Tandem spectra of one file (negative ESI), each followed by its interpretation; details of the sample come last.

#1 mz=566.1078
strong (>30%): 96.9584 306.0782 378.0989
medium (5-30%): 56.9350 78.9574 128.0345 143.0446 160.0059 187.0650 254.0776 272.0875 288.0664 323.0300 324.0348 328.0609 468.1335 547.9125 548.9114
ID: No confident formula. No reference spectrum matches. Observed at 1.8 min. Collision energy 30.

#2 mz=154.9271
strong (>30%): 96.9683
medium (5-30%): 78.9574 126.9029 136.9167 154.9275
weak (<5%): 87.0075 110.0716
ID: Reads as inorganic or metal-containing ion. Confidence 0.80. Observed at 1.8 min. Collision energy 30.

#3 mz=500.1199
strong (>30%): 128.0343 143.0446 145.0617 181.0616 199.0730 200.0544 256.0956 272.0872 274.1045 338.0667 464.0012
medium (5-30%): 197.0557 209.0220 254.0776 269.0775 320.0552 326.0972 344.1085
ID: Precursor loses C6H12O6 to 320.0552. No confident formula. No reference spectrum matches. Observed at 1.9 min. Collision energy 30.

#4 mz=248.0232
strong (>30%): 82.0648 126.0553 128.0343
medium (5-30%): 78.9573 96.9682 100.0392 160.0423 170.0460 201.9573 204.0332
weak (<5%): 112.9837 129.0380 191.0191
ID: Tentative composition C8H10NO6S-. Confidence 0.63. Observed at 1.9 min. Collision energy 30.
Annotated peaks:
160.0423 = C6H10NO2S- loss of C2O4
128.0343 = C5H6NO3-
126.0553 = C6H8NO2-
100.0392 = C4H6NO2-
82.0648 = C5H8N-

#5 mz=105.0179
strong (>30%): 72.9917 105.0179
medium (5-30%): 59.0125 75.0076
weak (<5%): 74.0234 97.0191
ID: Precursor loses CH2O to 75.0076, CH4O to 72.9917, CH2O2 to 59.0125. No confident formula. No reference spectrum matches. Observed at 1.9 min. Collision energy 30.

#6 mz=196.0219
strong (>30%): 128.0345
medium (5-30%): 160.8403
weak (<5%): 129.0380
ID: Reads as inorganic or metal-containing ion. This scan alone may not settle the call. Confidence 0.78. Observed at 1.9 min. Collision energy 30.

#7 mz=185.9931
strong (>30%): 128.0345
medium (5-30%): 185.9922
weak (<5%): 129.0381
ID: Tentative composition C5H6ClNNaO3-. This ion alone may not settle the call. Confidence 0.62. Observed at 1.9 min. Collision energy 30.
Annotated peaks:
185.9922 = C5H6ClNNaO3- (precursor)
128.0345 = C5H6NO3- loss of ClNa

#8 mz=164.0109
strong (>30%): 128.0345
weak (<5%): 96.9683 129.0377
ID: Tentative composition C5H7ClNO3-. Confidence 0.81. Observed at 1.9 min. Collision energy 30.
Chance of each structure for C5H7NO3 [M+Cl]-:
Pyroglutamic acid, O=C1CCC(C(=O)O)N1, p=13%
other, p=87%
Annotated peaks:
128.0345 = C5H6NO3- loss of HCl

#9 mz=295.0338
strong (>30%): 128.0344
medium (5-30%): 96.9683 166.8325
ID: Candidate ion formulas, none certain: C8H12N2O8P-, score 0.36. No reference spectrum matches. Observed at 1.9 min. Collision energy 30.

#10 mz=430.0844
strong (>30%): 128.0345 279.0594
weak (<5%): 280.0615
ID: Candidate ion formulas, none certain: C21H15F3N3O2S-, score 0.75. If right, neutral C21H16F3N3O2S, [M-H]-. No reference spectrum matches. Observed at 1.9 min. Collision energy 30.

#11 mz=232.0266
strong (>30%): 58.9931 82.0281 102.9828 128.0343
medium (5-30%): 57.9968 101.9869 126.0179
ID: Precursor loses C5H7NO3 to 102.9828. No confident formula. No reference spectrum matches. Observed at 1.9 min. Collision energy 30.

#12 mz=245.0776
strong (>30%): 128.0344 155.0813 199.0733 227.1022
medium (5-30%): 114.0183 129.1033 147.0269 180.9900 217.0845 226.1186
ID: Tentative composition C9H13N2O6-. Observed at 1.9 min. Collision energy 30.

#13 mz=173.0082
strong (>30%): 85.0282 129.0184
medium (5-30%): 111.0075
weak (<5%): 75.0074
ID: Likely Aconitic acid, O=C(O)C=C(CC(=O)O)C(=O)O (C6H6O6, [M-H]-). Confidence 0.88. Observed at 1.9 min. Collision energy 30.
Chance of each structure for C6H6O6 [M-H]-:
Aconitic acid, O=C(O)C=C(CC(=O)O)C(=O)O, p=88%
other, p=12%
Annotated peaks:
129.0184 = C5H5O4- loss of CO2
111.0075 = C5H3O3- loss of CH2O3
85.0282 = C4H5O2- loss of C2O4

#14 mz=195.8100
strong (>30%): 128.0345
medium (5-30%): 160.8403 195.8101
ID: Reads as inorganic or metal-containing ion. This scan alone may not settle the call. Confidence 0.74. The spectrum may be mixed. Observed at 1.9 min. Collision energy 30.

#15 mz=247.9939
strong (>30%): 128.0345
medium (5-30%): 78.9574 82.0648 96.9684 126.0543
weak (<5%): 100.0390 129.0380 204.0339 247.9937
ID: C5H8NNaO7P-; most likely C5H10NO7P as [M+Na-2H]-. No structure assigned. This ion alone may not settle the call. Confidence 0.89. Observed at 1.9 min. Collision energy 30.
Annotated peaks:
247.9937 = C5H8NNaO7P- (precursor)
128.0345 = C5H6NO3-
100.0390 = C4H6NO2-
96.9684 = H2O4P-
78.9574 = O3P-

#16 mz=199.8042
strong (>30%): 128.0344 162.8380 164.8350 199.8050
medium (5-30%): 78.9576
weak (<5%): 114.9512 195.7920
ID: Reads as inorganic or metal-containing ion. Confidence 0.80. Observed at 2.0 min. Collision energy 30.

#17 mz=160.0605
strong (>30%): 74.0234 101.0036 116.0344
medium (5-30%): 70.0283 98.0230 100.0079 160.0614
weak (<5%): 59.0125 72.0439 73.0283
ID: C6H10NO4-; most likely C6H11NO4 as [M-H]-. No structure assigned. Confidence 0.89. Observed at 2.0 min. Collision energy 30.
Chance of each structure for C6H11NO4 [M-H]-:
N-acetyl-threonine, CC(=O)NC(C(=O)O)C(C)O, p=21%
other, p=79%
Annotated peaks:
160.0614 = C6H10NO4- (precursor)
116.0344 = C4H6NO3- loss of C2H4O
98.0230 = C4H4NO2- loss of C2H6O2
74.0234 = C2H4NO2- loss of C4H6O2
72.0439 = C3H6NO- loss of C3H4O3

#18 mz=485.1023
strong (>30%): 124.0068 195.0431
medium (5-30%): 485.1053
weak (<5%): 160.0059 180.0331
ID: Candidate ion formulas, none certain: C23H21N2O8S-, score 0.46. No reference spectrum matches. Observed at 2.0 min. Collision energy 30.

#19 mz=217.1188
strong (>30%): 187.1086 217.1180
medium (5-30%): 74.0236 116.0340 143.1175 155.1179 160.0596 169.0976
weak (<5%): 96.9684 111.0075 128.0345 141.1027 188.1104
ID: C9H17N2O4-; most likely C9H18N2O4 as [M-H]-. No structure assigned. Observed at 2.0 min. Collision energy 30.

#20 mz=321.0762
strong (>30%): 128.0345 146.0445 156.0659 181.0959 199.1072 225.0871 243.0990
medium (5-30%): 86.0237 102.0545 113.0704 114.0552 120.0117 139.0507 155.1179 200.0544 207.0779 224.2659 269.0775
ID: Tentatively CC(NC(CCC(=O)NC(CS)C(=O)O)C(=O)O)C(=O)O or a related isomer (C11H18N2O7S, [M-H]-). Confidence 0.68. Observed at 2.0 min. Collision energy 30.
Annotated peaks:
225.0871 = C10H13N2O4- loss of CH4O3S
200.0544 = C8H10NO5-
199.1072 = C9H15N2O3-
181.0959 = C9H13N2O2-
156.0659 = C7H10NO3-
155.1179 = C8H15N2O-
146.0445 = C5H8NO4-
139.0507 = C6H7N2O2-
128.0345 = C5H6NO3-
120.0117 = C3H6NO2S-
114.0552 = C5H8NO2-
113.0704 = C5H9N2O-
102.0545 = C4H8NO2-
86.0237 = C3H4NO2-

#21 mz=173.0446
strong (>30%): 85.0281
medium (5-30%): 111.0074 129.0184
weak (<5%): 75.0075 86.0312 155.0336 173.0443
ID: C7H9O5-; most likely C7H10O5 as [M-H]-. No structure assigned. Confidence 0.89. Observed at 2.0 min. Collision energy 30.
Annotated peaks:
173.0443 = C7H9O5- (precursor)
129.0184 = C5H5O4- loss of C2H4O
111.0074 = C5H3O3- loss of C2H6O2
85.0281 = C4H5O2- loss of C3H4O3
75.0075 = C2H3O3- loss of C5H6O2

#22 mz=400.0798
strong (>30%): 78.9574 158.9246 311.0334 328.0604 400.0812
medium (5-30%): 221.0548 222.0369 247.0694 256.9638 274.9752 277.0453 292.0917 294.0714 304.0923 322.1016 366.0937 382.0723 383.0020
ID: No confident formula. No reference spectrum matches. Observed at 2.0 min. Collision energy 30.

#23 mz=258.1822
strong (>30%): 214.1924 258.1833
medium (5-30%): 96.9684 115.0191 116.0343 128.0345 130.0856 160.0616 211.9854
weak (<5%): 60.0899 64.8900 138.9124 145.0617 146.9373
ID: No confident formula. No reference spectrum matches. Observed at 2.0 min. Collision energy 30.

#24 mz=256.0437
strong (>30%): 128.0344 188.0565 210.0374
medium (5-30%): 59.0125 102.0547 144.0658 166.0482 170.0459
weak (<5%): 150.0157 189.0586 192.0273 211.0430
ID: Composition C8H11NNaO7-; not identified further. This ion alone may not settle the call. Confidence 0.98. Observed at 2.0 min. Collision energy 30.
Annotated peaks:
210.0374 = C7H9NNaO5- loss of CH2O2
192.0273 = C7H7NNaO4- loss of CH2O2 + H2O
166.0482 = C6H9NNaO3- loss of C2H2O4
144.0658 = C6H10NO3-
128.0344 = C5H6NO3-
102.0547 = C4H8NO2-
59.0125 = C2H3O2-

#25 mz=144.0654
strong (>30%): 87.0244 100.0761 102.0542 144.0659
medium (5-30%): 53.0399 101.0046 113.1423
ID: Precursor loses C2H2O to 102.0542. No confident formula. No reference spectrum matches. Observed at 2.0 min. Collision energy 30.

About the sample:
Species: Homo sapiens
MS platform: Agilent 6545 QTOF
Preparation in this study: Cells washed with PBS, extracted with ice-cold 80% methanol by freeze-thaw cycles, lyophilized; reversed-phase C18 LC with Agilent 6545 QTOF, m/z 100-1200, DDA MS/MS.
Run details: strain: MDA-MB-231; extract: 80% methanol; genotype: control (empty vector); material: breast cancer cells; chromatography: Reversed phase; Agilent InfityLab Poroshell 120 SB-C18 (100 x 2.1mm, 2.7um)
Study: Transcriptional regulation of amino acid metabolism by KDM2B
